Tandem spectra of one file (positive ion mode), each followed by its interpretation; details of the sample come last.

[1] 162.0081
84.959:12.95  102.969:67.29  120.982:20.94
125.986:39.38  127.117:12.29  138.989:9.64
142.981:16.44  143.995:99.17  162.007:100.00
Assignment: Likely inorganic or metal-containing ion. RT 1.9 min.

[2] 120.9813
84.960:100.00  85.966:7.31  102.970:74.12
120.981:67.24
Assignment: Likely inorganic or metal-containing ion. A better scan would help confirm this. RT 2.0 min.

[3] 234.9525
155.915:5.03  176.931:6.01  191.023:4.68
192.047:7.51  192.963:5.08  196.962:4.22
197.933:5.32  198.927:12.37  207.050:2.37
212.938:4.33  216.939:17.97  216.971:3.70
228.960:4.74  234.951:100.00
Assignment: Likely inorganic or metal-containing ion. A better scan would help confirm this. RT 1.9 min.

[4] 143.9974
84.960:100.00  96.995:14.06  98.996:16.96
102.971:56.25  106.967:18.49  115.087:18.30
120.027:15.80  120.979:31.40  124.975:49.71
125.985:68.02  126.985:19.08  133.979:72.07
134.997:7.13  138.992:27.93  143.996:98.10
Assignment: Likely inorganic or metal-containing ion. RT 2.0 min.

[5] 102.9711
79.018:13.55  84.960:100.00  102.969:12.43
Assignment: Likely inorganic or metal-containing ion. A better scan would help confirm this. RT 1.9 min.

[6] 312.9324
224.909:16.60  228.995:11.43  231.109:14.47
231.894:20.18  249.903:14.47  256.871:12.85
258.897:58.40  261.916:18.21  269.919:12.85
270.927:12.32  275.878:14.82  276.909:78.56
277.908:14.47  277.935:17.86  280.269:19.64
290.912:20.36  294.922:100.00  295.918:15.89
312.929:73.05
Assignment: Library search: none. No formula scored well. Losses from the precursor: H2O to 294.922, 2 H2O to 276.909, C4H8 to 256.871. RT 1.7 min.

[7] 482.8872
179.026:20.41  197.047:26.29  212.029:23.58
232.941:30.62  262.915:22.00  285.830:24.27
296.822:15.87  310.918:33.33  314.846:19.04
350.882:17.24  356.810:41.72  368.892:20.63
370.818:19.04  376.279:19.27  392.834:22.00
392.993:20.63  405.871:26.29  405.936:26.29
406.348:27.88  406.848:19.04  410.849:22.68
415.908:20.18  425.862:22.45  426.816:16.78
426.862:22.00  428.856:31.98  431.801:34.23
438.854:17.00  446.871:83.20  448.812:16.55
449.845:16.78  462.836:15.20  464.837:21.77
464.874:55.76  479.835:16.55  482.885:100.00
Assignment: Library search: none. No formula scored well. Losses from the precursor: H2O to 464.874, 3 H2O to 428.856. RT 1.7 min.

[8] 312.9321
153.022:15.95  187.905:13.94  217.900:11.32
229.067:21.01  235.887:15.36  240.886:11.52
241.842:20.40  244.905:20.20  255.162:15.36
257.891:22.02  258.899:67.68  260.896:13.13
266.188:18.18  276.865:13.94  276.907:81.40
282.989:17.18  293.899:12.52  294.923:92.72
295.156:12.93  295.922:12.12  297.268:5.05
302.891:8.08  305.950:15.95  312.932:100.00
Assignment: Likely inorganic or metal-containing ion. A better scan would help confirm this. RT 1.8 min.

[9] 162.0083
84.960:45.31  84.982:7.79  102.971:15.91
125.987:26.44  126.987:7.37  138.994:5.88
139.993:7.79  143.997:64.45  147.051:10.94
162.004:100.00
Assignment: Likely inorganic or metal-containing ion. RT 1.9 min.

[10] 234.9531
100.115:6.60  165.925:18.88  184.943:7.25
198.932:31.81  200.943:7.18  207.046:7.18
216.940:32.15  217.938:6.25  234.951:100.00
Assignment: Likely inorganic or metal-containing ion. A better scan would help confirm this. RT 2.0 min.

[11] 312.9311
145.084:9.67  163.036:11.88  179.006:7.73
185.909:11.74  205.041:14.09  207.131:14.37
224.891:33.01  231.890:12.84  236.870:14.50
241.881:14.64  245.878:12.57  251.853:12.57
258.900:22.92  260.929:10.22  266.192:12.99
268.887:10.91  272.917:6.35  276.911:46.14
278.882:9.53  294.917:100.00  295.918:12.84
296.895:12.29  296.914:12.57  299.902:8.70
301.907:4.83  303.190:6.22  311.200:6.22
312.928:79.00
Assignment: Likely inorganic or metal-containing ion. A better scan would help confirm this. RT 1.8 min.

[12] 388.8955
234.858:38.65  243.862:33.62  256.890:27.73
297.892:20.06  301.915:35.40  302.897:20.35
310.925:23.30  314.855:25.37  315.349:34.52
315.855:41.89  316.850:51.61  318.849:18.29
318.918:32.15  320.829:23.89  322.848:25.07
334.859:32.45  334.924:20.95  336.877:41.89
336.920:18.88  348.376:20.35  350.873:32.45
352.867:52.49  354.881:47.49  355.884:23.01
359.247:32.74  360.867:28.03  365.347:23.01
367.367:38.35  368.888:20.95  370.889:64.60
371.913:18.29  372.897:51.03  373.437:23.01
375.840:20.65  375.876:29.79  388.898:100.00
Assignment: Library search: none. No formula scored well. Losses from the precursor: HF to 368.888, C2H4 to 360.867, C3H2O3 to 302.897. RT 1.9 min.

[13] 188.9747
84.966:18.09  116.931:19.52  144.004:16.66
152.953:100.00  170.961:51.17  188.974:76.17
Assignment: Likely inorganic or metal-containing ion. RT 1.9 min.

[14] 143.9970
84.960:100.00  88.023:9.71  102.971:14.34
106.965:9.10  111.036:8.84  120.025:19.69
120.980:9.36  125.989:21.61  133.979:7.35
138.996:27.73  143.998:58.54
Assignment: Likely inorganic or metal-containing ion. RT 1.9 min.

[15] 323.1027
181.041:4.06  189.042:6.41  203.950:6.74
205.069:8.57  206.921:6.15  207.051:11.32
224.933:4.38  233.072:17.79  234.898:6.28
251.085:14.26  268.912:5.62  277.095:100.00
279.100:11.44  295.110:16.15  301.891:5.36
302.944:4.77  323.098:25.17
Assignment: Best ion formula, uncertain: C18H15N2O4+. A better scan would help confirm this. RT 1.7 min.
Peak assignments: 295.110: C17H15N2O3+ loss of CO; 277.095: C17H13N2O2+ loss of CH2O2; 251.085: C15H11N2O2+ loss of C3H4O2; 233.072: C15H9N2O+ loss of C3H6O3
Candidates for C18H14N2O4 [M+H]+, with the chance of each: CC(C(=O)O)N1C(=O)c2ccccc2N2C(=O)c3ccccc3C21 (in silico), p=0.12; not listed, p=0.88

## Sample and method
Species: Homo sapiens
Mass spectrometer: maXis
Clinical group: healthy
Method: C18 reverse phase, ESI positive, maXis
Material: facial skin swab
Extract: ethanol-water 1:1
Title: Shiseido skin samples
MassIVE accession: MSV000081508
